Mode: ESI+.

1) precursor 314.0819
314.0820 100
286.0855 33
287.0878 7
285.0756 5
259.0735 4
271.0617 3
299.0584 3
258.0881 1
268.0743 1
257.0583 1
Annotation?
Ranked ion formulas (unconfirmed): C20H12NO3+, score 0.56. Top candidate: [M+H]+ of C20H11NO3. Losses from the precursor: CO to 286.0855. tR 0.4 min.

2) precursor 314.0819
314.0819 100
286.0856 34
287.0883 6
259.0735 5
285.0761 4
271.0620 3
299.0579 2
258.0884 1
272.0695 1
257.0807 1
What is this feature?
Ranked ion formulas (unconfirmed): C20H12NO3+, score 0.52; C12H16N3O5S+, score 0.12. Top candidate: [M+H]+ of C20H11NO3. Losses from the precursor: CO to 286.0856. tR 0.5 min.

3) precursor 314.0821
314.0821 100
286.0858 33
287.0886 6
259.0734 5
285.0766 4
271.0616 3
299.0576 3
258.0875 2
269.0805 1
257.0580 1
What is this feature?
Ranked ion formulas (unconfirmed): C20H12NO3+, score 0.12. Losses from the precursor: CO to 286.0858. tR 0.5 min.

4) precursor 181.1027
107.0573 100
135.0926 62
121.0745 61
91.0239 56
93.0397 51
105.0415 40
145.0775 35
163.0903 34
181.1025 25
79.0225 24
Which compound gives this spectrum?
Not annotated. tR 0.6 min.

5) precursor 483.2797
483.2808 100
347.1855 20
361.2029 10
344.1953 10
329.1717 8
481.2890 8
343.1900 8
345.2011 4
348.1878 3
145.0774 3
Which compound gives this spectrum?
Not annotated. tR 0.8 min.

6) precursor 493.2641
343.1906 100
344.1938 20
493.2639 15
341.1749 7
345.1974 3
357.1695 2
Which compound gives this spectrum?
Ranked ion formulas (unconfirmed): C22H38N4NaO7+, score 0.10. tR 1.1 min.

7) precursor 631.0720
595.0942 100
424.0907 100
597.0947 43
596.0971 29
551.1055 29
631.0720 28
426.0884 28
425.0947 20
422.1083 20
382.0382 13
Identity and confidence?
Losses from the precursor: HCl to 595.0942, HPO3 to 551.1055. tR 1.1 min.

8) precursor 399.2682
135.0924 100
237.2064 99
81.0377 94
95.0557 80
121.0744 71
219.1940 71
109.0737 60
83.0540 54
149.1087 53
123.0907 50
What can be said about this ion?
No confident match or formula. tR 1.7 min.

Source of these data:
Species: Moorena bouillonii
MS platform: impact HD
Sample metadata: material: cyanobacterial biomass; extract: dichloromethane-methanol (2:1); setting: Guam; shrimp association: shrimp; latitude and longitude as deposited: 13.44 N, 144.64 E
Data set: Moorena bouillonii extracts
